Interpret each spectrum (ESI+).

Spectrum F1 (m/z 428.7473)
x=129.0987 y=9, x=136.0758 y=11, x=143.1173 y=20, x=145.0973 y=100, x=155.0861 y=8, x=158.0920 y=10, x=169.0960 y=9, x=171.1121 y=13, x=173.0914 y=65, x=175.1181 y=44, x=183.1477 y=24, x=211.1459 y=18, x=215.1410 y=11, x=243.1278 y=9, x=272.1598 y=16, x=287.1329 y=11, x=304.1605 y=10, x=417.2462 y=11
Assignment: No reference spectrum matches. Formula: undetermined. Fragments with one fitting formula: 173.0914 C7H13N2O3+, 158.0920 C6H12N3O2+, 155.0861 C12H11+. Retention time: 3.0 min.

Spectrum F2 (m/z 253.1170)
x=81.0349 y=6, x=84.0815 y=11 "C5H10N+", x=103.0549 y=24 "C8H7+", x=104.0582 y=6, x=115.0526 y=12, x=115.9640 y=7, x=120.0803 y=100, x=132.0856 y=6, x=134.0713 y=8, x=139.0745 y=6 "C8H11O2+", x=140.0024 y=6, x=144.0858 y=5, x=149.0906 y=7, x=170.0559 y=8, x=199.0939 y=7, x=204.9352 y=5, x=210.0631 y=6
Assignment: Ion C12H17N2O4+, likely [M+H]+ of C12H16N2O4; structure open. Confidence 0.76. Retention time: 1.9 min.
Ranked candidates for C12H16N2O4 [M+H]+: H-Phe-Ser-OH, NC(Cc1ccccc1)C(=O)NC(CO)C(=O)O: 0.18; NC(Cc1ccccc1)C(O)C(=O)NCC(=O)O: 0.05; other: 0.77

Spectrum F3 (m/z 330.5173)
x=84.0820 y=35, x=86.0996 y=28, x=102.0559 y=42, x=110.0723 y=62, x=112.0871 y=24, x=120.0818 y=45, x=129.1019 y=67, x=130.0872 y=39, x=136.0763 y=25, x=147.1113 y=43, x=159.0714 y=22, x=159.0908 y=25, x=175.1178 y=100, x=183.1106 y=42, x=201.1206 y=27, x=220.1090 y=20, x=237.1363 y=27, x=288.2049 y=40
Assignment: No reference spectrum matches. Formula: undetermined. Fragments with one fitting formula: 130.0872 C6H12NO2+, 102.0559 C4H8NO2+. Retention time: 2.9 min.

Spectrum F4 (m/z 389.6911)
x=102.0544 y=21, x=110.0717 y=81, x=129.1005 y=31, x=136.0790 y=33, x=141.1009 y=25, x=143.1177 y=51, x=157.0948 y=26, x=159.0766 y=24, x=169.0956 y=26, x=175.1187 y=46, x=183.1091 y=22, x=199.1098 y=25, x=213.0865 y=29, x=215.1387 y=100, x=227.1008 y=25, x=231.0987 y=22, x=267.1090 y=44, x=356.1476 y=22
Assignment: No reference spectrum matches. Formula: undetermined. Fragments with one fitting formula: 102.0544 C4H8NO2+. Retention time: 2.6 min.

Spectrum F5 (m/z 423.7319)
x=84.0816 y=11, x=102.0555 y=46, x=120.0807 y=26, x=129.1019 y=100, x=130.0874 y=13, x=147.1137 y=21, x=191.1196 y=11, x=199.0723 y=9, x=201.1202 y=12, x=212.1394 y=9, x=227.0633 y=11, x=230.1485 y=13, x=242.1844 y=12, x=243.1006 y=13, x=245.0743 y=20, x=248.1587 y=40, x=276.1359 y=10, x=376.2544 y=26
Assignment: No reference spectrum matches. Formula: undetermined. Fragments with one fitting formula: 102.0555 C4H8NO2+, 84.0816 C5H10N+. Retention time: 2.7 min.

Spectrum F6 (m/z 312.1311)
x=84.0825 y=11, x=91.0538 y=6 "C7H7+", x=102.0589 y=5, x=110.0366 y=10 "C6H6O2+•", x=110.0723 y=21, x=111.0413 y=8, x=120.0824 y=18, x=126.0606 y=6, x=129.1035 y=7, x=135.0294 y=21, x=138.0484 y=5, x=146.0376 y=7, x=151.0244 y=5 "C5H3N4O2+", x=153.0450 y=5, x=167.0457 y=5 "C7H7N2O3+", x=175.1185 y=12 "C6H15N4O2+", x=180.0881 y=100 "C7H10N5O+", x=181.0894 y=8
Assignment: Tentatively N2,N2-Dimethylguanosine, CN(C)c1nc2c(ncn2C2OC(CO)C(O)C2O)c(=O)[nH]1 (C12H17N5O5, [M+H]+). Confidence 0.58. Retention time: 2.3 min.
Ranked candidates for C12H17N5O5 [M+H]+: N2,N2-Dimethylguanosine, CN(C)c1nc2c(ncn2C2OC(CO)C(O)C2O)c(=O)[nH]1: 0.58; other: 0.42

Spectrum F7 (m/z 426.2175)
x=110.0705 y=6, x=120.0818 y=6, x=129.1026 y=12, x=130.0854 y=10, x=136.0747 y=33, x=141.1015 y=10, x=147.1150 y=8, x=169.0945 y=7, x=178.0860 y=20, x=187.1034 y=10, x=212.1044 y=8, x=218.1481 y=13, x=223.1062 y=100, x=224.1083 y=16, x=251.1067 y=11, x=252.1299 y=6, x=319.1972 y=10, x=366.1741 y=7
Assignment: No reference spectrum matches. Formula: undetermined. Fragments with one fitting formula: 110.0705 C5H8N3+. Retention time: 2.6 min.

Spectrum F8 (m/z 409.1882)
x=84.0828 y=9, x=110.0735 y=22, x=120.0836 y=13, x=129.1029 y=6, x=136.0784 y=11, x=142.0620 y=7 "C5H13KNO+", x=144.0810 y=13 "C10H10N+", x=146.0601 y=38 "C9H8NO+", x=147.0677 y=6, x=147.1150 y=7, x=155.0840 y=7 "C7H16KO+", x=167.0893 y=6, x=171.0604 y=6, x=188.0706 y=100 "C11H10NO2+", x=189.0746 y=11, x=197.1349 y=7, x=205.0845 y=7, x=223.1514 y=10
Assignment: Best ion formula, uncertain: C22H30KN2O3+. Confidence 0.54. Retention time: 2.4 min.

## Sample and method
Source: Mus musculus
Acquired on: maXis
Material: caecum
Method: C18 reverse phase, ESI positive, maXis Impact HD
Health: healthy
Background: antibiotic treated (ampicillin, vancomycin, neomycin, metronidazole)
Treatment: gavage of Glycocholic acid
Extract: methanol-water (7:3)
Project: Antibiotic Mice All Tissue
MassIVE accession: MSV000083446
